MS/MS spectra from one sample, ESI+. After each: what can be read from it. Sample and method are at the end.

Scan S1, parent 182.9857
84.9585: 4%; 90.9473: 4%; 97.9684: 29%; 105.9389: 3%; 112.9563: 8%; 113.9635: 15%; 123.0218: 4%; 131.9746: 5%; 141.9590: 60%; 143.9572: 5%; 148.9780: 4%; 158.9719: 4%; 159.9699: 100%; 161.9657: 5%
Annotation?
Reads as inorganic or metal-containing ion. Confidence 0.80. Eluted at 107 s.

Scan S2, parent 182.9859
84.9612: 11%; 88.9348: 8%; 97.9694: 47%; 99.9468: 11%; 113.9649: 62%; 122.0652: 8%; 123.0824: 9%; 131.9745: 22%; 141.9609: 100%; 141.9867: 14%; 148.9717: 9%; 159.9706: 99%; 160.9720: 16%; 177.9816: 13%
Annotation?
Reads as inorganic or metal-containing ion. Confidence 0.80. Eluted at 108 s.

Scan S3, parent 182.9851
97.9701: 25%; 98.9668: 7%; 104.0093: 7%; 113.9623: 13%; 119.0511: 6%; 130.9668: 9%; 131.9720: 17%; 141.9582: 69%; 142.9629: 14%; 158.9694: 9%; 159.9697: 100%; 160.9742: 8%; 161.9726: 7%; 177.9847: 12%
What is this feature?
Reads as inorganic or metal-containing ion. Confidence 0.80. Eluted at 106 s.

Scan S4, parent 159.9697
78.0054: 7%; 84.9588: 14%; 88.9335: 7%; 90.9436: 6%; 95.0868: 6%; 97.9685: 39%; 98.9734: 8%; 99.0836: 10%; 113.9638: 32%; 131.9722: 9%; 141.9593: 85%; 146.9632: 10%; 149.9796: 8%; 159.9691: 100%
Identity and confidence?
Reads as inorganic or metal-containing ion. Confidence 0.80. Eluted at 102 s.

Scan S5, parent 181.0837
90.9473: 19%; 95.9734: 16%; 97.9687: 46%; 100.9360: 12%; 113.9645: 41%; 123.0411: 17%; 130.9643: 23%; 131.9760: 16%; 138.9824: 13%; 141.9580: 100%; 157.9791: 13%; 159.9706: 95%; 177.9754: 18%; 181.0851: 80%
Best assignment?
Reads as inorganic or metal-containing ion. Confidence 0.80. Eluted at 118 s.

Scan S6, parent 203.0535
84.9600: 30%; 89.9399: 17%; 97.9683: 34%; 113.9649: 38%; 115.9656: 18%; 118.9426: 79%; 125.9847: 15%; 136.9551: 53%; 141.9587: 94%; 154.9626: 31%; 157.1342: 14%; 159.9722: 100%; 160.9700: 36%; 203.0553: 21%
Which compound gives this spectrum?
Ion formula C7H8N4NaO2+; adduct and structure open. Another ion of the same compound would help confirm this. Much of the strong signal is not assigned to this ion. Eluted at 85 s.

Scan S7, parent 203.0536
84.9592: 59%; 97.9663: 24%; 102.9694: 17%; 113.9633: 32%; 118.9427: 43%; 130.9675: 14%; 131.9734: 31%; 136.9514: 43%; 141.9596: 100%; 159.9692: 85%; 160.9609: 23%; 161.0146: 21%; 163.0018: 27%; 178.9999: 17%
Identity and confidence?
Ion formula C7H8N4NaO2+; adduct and structure open. Another ion of the same compound would help confirm this. Much of the strong signal is not assigned to this ion. Eluted at 86 s.

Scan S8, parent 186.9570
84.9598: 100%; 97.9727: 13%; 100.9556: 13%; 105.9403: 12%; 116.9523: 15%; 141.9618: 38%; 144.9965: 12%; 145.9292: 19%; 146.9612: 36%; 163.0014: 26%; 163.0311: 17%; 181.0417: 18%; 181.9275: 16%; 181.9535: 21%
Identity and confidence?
Reads as inorganic or metal-containing ion. Confidence 0.65. Eluted at 112 s.

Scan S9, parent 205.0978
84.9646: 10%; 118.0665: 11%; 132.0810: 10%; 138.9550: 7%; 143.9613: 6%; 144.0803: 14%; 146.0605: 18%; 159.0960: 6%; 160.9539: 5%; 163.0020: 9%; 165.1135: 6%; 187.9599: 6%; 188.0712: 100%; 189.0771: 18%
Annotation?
Ion C11H13N2O2+, likely [M+H]+ of C11H12N2O2; structure open. Likely class: Indoles and derivatives. Confidence 0.86. Eluted at 132 s.
Fragment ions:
  188.0712 C11H10NO2+
  146.0605 C9H8NO+
  144.0803 C10H10N+
  132.0810 C9H10N+
Ranked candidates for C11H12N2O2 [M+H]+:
  Tryptophan, NC(Cc1c[nH]c2ccccc12)C(=O)O (26%)
  not listed (74%)

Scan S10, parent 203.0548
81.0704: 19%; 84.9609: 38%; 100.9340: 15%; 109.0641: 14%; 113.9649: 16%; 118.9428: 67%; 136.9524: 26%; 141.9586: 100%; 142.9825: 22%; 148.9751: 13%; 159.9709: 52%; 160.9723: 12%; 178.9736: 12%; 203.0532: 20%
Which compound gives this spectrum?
Ion formula probably C7H8N4NaO2+. Another ion of the same compound would help confirm this. Much of the strong signal is not assigned to this ion. Eluted at 93 s.

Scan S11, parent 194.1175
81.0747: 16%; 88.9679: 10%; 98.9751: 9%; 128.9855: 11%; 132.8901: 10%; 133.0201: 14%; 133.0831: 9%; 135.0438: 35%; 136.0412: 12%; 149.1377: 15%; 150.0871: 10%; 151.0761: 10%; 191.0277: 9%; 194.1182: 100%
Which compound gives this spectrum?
Ion formula probably C11H16NO2+. Eluted at 124 s.

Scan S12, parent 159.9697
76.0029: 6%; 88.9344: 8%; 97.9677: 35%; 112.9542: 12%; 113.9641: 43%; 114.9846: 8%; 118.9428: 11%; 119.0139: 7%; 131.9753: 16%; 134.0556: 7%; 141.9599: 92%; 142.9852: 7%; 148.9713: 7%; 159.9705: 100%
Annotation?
Reads as inorganic or metal-containing ion. Confidence 0.80. Eluted at 100 s.

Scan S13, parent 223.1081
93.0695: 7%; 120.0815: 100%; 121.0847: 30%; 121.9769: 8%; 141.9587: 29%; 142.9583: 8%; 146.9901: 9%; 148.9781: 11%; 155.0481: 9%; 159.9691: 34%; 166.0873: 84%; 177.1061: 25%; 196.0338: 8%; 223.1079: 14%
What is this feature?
Ion formula C11H15N2O3+; adduct and structure open. This scan alone may not settle the call. Eluted at 124 s.

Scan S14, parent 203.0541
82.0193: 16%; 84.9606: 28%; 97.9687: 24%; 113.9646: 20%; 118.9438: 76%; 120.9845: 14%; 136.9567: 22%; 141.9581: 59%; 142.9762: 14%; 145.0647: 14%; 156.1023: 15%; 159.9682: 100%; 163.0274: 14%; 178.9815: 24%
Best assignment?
Ion formula probably C7H8N4NaO2+. Another ion of the same compound would help confirm this. Much of the strong signal is not assigned to this ion. Eluted at 102 s.

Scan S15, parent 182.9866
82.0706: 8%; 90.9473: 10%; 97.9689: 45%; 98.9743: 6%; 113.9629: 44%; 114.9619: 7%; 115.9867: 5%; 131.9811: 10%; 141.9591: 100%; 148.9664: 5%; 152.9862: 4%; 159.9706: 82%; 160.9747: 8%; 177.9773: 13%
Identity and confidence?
Reads as inorganic or metal-containing ion. Confidence 0.80. Eluted at 109 s.

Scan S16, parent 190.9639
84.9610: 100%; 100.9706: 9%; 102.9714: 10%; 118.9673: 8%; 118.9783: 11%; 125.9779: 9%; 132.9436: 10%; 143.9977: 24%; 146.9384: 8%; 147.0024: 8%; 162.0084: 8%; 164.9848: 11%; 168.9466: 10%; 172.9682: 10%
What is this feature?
Reads as inorganic or metal-containing ion. Confidence 0.65. Eluted at 86 s.

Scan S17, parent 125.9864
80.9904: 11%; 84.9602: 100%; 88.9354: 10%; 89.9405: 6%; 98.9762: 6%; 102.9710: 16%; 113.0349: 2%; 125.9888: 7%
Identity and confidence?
Reads as inorganic or metal-containing ion. Confidence 0.80. Eluted at 91 s.

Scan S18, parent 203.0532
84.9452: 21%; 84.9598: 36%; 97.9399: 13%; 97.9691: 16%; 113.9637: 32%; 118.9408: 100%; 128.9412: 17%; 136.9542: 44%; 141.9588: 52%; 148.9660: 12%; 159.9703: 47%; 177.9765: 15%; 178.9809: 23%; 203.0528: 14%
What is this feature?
Ion formula probably C7H8N4NaO2+. Another ion of the same compound would help confirm this. Much of the strong signal is not assigned to this ion. Eluted at 90 s.

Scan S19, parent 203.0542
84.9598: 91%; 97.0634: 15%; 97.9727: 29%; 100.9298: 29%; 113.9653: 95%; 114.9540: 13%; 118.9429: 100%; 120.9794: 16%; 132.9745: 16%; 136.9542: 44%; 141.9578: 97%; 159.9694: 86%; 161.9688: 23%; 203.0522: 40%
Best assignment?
Ion formula C7H8N4NaO2+; adduct and structure open. Another ion of the same compound would help confirm this. Much of the strong signal is not assigned to this ion. Eluted at 87 s.

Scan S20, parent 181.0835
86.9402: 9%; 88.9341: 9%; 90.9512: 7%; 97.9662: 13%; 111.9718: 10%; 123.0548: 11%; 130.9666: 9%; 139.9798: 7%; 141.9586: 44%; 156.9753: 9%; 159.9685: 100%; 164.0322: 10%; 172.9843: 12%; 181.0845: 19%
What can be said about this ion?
Reads as inorganic or metal-containing ion. This scan alone may not settle the call. Confidence 0.78. Eluted at 116 s.

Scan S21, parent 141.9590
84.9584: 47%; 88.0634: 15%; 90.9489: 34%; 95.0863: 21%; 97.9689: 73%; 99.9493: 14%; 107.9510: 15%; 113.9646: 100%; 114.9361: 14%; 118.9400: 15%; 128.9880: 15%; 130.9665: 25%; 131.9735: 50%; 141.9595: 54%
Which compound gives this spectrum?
Reads as inorganic or metal-containing ion. Confidence 0.80. Eluted at 93 s.

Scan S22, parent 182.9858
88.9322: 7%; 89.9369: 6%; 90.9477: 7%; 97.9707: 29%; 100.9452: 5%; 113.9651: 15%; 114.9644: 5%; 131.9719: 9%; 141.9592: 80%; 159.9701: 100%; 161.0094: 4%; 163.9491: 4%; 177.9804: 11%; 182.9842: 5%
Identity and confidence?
Reads as inorganic or metal-containing ion. Confidence 0.80. Eluted at 110 s.

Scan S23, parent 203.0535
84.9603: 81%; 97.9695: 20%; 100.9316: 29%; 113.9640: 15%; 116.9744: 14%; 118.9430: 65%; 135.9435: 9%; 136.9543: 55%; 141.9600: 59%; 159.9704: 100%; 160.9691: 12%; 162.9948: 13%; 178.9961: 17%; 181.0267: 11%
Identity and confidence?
Ion formula C7H8N4NaO2+; adduct and structure open. Another ion of the same compound would help confirm this. Much of the strong signal is not assigned to this ion. Eluted at 84 s.

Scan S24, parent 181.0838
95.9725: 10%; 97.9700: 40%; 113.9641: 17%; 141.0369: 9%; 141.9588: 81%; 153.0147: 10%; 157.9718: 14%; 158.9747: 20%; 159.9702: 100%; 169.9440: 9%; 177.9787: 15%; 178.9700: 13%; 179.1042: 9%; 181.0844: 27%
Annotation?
Reads as inorganic or metal-containing ion. Confidence 0.80. Eluted at 114 s.

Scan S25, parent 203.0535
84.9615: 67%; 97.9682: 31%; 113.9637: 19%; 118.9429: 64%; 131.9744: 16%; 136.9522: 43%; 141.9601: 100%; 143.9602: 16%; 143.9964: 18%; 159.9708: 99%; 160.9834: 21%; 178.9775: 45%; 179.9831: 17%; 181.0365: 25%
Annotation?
Ion formula C7H8N4NaO2+; adduct and structure open. Another ion of the same compound would help confirm this. Much of the strong signal is not assigned to this ion. Eluted at 88 s.

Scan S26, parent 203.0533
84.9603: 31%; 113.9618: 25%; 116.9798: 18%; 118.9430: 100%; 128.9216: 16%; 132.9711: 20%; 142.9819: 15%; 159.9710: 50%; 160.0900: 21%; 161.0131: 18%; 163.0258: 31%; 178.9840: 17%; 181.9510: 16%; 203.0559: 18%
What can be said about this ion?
Ion formula probably C7H8N4NaO2+. Another ion of the same compound would help confirm this. Much of the strong signal is not assigned to this ion. Eluted at 105 s.

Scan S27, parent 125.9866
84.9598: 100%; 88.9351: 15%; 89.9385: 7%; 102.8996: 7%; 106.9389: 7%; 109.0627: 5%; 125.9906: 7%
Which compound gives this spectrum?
Reads as inorganic or metal-containing ion. Confidence 0.80. Eluted at 94 s.

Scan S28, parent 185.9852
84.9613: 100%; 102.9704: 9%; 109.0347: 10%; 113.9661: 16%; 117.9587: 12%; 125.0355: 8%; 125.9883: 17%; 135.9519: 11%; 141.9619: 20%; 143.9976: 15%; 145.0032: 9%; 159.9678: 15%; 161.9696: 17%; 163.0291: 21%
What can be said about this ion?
Reads as inorganic or metal-containing ion. Confidence 0.65. Eluted at 87 s.

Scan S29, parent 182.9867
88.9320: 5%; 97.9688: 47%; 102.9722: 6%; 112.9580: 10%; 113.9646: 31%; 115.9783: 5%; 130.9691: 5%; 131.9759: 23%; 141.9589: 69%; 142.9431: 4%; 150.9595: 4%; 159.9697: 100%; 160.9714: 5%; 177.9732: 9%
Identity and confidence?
Reads as inorganic or metal-containing ion. Confidence 0.80. Eluted at 102 s.

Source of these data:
Organism: Homo sapiens
Mass spectrometer: maXis 4G
Preparation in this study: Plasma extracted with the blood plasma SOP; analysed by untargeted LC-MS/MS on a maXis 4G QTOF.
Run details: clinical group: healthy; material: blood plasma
Study: Nobel twin study blood plasma
